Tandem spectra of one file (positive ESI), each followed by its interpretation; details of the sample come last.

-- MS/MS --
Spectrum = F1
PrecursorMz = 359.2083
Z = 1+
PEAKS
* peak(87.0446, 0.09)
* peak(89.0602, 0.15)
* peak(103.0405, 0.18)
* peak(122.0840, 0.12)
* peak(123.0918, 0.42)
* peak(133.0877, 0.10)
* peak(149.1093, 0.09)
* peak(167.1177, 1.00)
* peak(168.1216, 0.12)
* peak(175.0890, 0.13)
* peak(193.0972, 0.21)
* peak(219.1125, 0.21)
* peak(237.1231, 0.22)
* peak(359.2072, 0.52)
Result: By mass alone: 89.0602 C4H9O2+, 87.0446 C4H7O2+. Candidate ion formulas, none certain: C19H27N4O3+ 0.20. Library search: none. RT 1.9 min.

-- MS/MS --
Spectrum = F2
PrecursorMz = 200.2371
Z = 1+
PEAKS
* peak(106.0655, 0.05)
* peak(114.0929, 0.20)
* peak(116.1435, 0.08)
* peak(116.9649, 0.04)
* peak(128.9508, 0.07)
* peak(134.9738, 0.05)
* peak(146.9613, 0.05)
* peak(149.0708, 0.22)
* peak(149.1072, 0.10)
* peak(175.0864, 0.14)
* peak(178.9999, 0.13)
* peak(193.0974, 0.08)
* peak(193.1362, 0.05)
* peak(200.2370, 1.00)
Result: Best ion formula, uncertain: C13H30N+. RT 2.0 min.

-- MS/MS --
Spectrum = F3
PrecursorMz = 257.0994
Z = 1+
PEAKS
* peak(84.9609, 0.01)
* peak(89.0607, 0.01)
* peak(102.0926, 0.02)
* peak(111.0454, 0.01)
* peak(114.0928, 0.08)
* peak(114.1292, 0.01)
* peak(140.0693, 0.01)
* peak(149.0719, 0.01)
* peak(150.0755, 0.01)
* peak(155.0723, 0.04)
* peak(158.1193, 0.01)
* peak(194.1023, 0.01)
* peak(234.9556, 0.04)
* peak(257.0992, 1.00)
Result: Composition C10H18NaO6+; not identified further. This ion alone may not settle the call. RT 1.6 min.

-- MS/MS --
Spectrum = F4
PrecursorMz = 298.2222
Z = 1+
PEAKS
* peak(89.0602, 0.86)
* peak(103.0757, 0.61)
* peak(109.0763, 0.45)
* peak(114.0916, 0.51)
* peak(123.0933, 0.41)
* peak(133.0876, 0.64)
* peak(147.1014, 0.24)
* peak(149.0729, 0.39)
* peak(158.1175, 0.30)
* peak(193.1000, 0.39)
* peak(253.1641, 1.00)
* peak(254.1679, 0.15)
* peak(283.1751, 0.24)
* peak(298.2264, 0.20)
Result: Neutral losses: C2H7N to 253.1641. Best ion formula, uncertain: C13H32NO6+. RT 1.7 min.

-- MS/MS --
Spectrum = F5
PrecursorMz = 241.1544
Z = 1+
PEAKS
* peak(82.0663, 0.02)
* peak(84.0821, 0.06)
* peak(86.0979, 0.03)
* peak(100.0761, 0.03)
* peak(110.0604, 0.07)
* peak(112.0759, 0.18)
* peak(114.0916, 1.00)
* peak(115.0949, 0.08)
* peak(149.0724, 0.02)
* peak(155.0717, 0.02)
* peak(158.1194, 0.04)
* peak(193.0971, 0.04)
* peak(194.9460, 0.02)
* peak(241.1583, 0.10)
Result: Ion C12H21N2O3+, likely [M+H]+ of C12H20N2O3; structure open. RT 1.9 min.

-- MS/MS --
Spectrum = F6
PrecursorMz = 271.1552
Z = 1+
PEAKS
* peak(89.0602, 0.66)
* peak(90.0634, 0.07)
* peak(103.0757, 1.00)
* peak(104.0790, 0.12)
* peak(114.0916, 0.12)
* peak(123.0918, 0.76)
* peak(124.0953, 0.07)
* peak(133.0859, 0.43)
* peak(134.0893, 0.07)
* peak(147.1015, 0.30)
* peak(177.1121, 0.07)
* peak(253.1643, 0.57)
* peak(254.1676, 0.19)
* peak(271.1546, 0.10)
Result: Ion C15H19N4O+, likely [M+H]+ of C15H18N4O; structure open. RT 1.7 min.
Candidates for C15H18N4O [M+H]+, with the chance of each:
  34% 1,3-bis(5-amino-2-methylphenyl)urea, Cc1ccc(N)cc1NC(=O)Nc1cc(N)ccc1C
  12% 1,3-bis(3-amino-4-methylphenyl)urea, Cc1ccc(NC(=O)Nc2ccc(C)c(N)c2)cc1N
  5% 1,3-bis(3-amino-2-methylphenyl)urea, Cc1c(N)cccc1NC(=O)Nc1cccc(N)c1C
  49% something else

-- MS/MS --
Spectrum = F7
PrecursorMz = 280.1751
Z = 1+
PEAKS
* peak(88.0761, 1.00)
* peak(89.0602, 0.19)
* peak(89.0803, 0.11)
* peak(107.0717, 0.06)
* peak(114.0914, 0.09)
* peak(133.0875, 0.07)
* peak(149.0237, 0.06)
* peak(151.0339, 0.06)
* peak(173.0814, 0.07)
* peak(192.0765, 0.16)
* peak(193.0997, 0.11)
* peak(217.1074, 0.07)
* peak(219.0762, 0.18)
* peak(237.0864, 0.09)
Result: Best ion formula, uncertain: C12H26NO6+. This scan alone may not settle the call. RT 2.0 min.

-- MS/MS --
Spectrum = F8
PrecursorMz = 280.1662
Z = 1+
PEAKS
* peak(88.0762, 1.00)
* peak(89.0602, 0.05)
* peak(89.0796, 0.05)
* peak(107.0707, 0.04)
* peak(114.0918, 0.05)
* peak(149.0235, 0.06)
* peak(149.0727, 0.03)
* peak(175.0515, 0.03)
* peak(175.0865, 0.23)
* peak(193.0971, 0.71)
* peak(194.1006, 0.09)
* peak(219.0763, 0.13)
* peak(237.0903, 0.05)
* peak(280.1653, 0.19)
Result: Best ion formula, uncertain: C14H22N3O3+. RT 1.7 min.

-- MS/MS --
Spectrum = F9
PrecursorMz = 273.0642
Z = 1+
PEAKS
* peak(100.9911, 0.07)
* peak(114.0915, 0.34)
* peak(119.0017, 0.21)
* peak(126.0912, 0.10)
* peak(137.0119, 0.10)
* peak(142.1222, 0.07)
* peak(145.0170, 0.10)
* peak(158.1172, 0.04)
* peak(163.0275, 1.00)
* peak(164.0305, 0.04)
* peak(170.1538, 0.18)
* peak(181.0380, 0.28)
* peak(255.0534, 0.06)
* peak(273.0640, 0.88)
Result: Candidate ion formulas, none certain: C9H13N4O4S+ 0.12. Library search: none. RT 2.0 min.

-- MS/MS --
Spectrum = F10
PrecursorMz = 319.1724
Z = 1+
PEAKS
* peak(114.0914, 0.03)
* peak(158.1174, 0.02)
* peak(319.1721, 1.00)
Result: Composition C13H28NaO7+; not identified further. This ion alone may not settle the call. RT 2.0 min.

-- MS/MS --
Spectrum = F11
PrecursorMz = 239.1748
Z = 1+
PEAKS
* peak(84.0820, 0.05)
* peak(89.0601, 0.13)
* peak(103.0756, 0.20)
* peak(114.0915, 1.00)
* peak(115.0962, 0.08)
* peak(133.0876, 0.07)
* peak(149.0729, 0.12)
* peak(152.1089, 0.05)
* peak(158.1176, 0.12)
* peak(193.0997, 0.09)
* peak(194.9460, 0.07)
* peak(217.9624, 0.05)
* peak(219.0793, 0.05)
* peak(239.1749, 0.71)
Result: By mass alone: 89.0601 C4H9O2+. Candidate ion formulas, none certain: C13H23N2O2+ 0.25. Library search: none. RT 2.0 min.

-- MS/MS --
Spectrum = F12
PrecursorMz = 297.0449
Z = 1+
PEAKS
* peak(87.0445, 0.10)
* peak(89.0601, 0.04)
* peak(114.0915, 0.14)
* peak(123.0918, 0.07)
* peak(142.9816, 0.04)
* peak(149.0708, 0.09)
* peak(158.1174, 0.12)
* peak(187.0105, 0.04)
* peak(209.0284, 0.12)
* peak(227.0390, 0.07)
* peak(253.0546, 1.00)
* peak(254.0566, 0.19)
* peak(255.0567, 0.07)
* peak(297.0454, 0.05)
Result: Neutral losses: CO2 to 253.0546. By mass alone: 87.0445 C4H7O2+. Candidate ion formulas, none certain: C12H14N2O3PS+ 0.39. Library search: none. RT 1.9 min.

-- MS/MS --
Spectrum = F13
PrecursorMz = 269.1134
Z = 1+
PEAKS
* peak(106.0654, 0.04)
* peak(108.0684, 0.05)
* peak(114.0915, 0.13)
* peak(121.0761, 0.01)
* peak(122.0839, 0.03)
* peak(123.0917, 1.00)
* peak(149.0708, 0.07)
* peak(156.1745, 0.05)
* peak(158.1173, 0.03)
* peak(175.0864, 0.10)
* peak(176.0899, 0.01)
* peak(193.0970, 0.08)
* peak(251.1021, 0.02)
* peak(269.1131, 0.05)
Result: Best ion formula, uncertain: C12H17N2O5+. RT 1.6 min.

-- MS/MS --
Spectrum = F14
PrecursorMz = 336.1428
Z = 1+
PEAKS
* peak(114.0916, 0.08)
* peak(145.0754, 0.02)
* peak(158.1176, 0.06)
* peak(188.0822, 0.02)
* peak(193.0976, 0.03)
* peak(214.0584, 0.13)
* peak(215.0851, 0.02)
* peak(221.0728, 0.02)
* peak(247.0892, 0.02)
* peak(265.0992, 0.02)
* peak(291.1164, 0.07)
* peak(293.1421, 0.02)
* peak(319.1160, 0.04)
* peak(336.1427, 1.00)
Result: Likely calcium adduct ion: CaC17H28O2S+. RT 1.8 min.

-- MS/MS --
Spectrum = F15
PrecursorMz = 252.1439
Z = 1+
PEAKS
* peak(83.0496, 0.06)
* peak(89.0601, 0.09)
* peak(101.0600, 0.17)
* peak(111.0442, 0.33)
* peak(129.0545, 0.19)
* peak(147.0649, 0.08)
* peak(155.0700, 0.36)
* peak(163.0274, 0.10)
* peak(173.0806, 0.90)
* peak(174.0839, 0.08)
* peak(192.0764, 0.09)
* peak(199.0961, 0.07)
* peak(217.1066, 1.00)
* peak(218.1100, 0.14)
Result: Neutral losses: H2O + NH3 to 217.1066. [M+NH4]+ of C10H18O6; a weak lead is 6-[2-(2-hydroxyethoxy)ethoxy]-6-oxohexanoic acid, O=C(O)CCCCC(=O)OCCOCCO or something close to it. RT 2.0 min.
Candidates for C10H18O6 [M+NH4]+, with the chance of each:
  41% 6-[2-(2-hydroxyethoxy)ethoxy]-6-oxohexanoic acid, O=C(O)CCCCC(=O)OCCOCCO
  22% bis(2-hydroxyethyl) hexanedioate, O=C(CCCCC(=O)OCCO)OCCO
  4% bis(2-hydroxyethyl) 3-methylpentanedioate, CC(CC(=O)OCCO)CC(=O)OCCO
  33% something else

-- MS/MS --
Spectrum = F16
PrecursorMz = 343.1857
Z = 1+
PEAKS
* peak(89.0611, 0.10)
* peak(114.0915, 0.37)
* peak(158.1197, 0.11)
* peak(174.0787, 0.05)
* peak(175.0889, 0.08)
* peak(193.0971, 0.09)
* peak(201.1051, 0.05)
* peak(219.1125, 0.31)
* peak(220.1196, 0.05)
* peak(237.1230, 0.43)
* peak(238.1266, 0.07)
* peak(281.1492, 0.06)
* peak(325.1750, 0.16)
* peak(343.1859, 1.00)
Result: Neutral losses: H2O to 325.1750. Best ion formula, uncertain: C16H27N2O6+. RT 1.6 min.

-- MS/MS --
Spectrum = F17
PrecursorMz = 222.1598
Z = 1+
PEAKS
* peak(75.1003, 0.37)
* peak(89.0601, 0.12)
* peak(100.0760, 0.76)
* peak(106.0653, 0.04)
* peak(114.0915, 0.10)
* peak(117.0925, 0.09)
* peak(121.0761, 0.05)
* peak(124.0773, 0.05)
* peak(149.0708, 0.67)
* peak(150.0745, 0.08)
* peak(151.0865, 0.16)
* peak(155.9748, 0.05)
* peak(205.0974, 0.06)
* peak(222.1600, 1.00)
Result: Ion C12H20N3O+, likely [M+H]+ of C12H19N3O; structure open. RT 1.9 min.
Candidates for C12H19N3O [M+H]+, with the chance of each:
  5% 3-(5-amino-2-methylphenyl)-1,1-diethylurea, CCN(CC)C(=O)Nc1cc(N)ccc1C
  5% 3-(3-amino-4-methylphenyl)-1,1-diethylurea, CCN(CC)C(=O)Nc1ccc(C)c(N)c1
  4% 3-(3-amino-2-methylphenyl)-1,1-diethylurea, CCN(CC)C(=O)Nc1cccc(N)c1C
  86% something else

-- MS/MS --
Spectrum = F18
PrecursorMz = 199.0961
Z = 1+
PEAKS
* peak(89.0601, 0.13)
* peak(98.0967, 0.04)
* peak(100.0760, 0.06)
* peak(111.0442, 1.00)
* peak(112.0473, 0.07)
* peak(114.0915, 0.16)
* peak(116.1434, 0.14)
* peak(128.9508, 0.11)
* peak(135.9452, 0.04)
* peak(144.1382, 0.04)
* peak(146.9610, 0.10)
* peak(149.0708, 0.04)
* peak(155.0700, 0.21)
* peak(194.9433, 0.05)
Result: Composition C10H15O4+; not identified further. This scan alone may not settle the call. RT 1.9 min.

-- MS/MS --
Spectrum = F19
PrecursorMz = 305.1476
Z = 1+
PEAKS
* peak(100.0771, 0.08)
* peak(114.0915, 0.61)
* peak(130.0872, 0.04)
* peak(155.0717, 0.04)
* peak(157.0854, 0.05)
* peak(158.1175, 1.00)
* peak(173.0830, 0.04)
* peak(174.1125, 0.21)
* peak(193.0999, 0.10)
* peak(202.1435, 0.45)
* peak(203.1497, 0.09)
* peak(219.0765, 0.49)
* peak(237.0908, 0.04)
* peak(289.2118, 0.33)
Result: Candidate ion formulas, none certain: C16H21N2O4+ 0.18. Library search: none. RT 1.7 min.

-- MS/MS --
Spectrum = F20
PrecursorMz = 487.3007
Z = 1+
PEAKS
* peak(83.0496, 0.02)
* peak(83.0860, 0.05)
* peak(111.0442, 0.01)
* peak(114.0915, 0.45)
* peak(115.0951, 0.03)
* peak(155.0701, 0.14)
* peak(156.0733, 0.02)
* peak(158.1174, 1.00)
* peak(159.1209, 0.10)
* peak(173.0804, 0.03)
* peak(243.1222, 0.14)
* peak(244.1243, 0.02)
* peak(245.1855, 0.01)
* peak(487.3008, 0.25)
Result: Candidate ion formulas, none certain: C24H43N2O8+ 0.27. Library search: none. RT 2.0 min.

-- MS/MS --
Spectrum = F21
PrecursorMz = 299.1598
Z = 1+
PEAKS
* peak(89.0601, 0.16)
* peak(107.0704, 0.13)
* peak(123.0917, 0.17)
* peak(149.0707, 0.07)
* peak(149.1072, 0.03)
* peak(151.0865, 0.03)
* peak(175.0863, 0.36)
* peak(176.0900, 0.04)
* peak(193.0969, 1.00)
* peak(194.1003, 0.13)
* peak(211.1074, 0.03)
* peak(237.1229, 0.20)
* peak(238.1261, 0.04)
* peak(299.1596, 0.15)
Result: Best ion formula, uncertain: C14H23N2O5+. RT 2.0 min.

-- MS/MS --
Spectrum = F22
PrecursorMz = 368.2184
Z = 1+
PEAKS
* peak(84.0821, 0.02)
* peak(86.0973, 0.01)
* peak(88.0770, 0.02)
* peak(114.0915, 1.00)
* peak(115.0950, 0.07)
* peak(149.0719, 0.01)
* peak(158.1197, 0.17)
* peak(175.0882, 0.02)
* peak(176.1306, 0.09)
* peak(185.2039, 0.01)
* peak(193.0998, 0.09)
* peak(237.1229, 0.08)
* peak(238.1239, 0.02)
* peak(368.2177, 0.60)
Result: By mass alone: 158.1197 C8H16NO2+. Candidate ion formulas, none certain: C18H30N3O5+ 0.30. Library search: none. RT 1.8 min.

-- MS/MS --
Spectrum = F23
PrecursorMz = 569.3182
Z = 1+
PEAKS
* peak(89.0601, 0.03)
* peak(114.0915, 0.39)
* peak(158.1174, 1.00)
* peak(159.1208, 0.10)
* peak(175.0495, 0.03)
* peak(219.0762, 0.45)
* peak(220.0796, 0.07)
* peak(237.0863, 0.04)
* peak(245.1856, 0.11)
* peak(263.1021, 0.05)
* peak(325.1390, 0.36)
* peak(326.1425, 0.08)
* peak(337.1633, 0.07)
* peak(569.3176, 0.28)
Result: Best ion formula, uncertain: C27H45N4O9+. RT 1.7 min.

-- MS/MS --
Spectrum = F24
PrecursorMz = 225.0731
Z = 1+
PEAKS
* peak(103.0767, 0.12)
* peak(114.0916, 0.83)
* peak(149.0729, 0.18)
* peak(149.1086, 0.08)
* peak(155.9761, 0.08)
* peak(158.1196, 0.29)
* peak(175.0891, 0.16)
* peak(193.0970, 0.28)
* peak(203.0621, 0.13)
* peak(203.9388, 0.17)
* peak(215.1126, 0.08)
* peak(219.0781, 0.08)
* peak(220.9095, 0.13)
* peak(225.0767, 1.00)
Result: Best ion formula, uncertain: C9H14NaO5+. This ion alone may not settle the call. RT 1.6 min.

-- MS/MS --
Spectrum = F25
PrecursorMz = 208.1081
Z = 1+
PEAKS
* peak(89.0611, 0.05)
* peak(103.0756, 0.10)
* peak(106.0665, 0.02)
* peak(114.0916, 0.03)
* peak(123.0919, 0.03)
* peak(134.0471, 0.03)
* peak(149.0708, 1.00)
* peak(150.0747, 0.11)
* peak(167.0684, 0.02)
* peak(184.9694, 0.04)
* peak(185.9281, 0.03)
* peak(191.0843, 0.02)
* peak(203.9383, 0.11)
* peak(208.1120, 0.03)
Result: Ion C10H14N3O2+, likely [M+H]+ of C10H13N3O2; structure open. RT 1.6 min.

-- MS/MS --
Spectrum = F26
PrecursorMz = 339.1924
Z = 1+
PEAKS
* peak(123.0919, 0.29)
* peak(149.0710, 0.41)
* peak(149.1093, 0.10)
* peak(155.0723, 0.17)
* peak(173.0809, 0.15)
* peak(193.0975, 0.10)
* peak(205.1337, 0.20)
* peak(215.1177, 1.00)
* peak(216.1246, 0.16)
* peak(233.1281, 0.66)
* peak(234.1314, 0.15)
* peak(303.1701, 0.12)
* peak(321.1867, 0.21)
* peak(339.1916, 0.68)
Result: Neutral losses: 2 H2O to 303.1701. Ion C17H27N2O5+, likely [M+H]+ of C17H26N2O5; structure open. This scan alone may not settle the call. RT 1.7 min.

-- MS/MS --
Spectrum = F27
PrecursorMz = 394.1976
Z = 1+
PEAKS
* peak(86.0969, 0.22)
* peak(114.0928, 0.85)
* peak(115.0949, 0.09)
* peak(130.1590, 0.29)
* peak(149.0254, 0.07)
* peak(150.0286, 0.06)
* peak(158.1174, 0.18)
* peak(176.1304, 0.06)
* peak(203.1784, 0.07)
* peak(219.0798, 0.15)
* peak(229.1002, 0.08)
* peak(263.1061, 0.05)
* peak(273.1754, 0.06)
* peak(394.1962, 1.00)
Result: By mass alone: 130.1590 C8H20N+, 86.0969 C5H12N+. Possible markers: 86.0969 (leucine or isoleucine immonium). Candidate ion formulas, none certain: C19H28N3O6+ 0.15. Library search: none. RT 2.0 min.

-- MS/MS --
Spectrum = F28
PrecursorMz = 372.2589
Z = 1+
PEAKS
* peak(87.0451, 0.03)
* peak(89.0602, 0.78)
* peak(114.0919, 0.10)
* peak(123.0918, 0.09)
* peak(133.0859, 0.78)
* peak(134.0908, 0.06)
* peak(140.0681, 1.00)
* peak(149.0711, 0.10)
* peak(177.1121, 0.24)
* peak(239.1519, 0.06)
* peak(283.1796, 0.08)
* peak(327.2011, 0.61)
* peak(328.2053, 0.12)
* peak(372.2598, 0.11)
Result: Neutral losses: C2H7N to 327.2011. Ion C16H38NO8+, likely [M+NH4]+ of C16H34O8; structure open. This scan alone may not settle the call. RT 1.9 min.
Candidates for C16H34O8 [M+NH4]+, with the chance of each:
  16% CCOCCOCCOCCOCCOCCOCCOCCO
  84% something else

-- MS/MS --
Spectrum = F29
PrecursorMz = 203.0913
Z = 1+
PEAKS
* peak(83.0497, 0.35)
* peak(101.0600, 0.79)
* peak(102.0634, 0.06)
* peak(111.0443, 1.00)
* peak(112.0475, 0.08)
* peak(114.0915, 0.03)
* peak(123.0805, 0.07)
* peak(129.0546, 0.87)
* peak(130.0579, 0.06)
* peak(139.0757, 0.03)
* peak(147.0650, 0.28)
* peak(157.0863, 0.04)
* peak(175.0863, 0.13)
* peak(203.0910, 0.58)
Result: Ion C9H15O5+, likely [M+H]+ of C9H14O5; structure open. RT 1.6 min.
Candidates, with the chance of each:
  9% 6-(2,3-dihydroxypropoxy)-6-oxohexanoic acid, O=C(O)CCCCC(=O)OCC(O)CO as [M+H-H2O]+
  3% 6-(oxiran-2-ylmethoxy)-6-oxohexanoic acid, O=C(O)CCCCC(=O)OCC1CO1 as [M+H]+
  3% O=C1CCCCC(=O)OCC(O)CO1 as [M+H]+ (in silico)
  85% something else

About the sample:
Species: Homo sapiens
Instrument: Q Exactive
Study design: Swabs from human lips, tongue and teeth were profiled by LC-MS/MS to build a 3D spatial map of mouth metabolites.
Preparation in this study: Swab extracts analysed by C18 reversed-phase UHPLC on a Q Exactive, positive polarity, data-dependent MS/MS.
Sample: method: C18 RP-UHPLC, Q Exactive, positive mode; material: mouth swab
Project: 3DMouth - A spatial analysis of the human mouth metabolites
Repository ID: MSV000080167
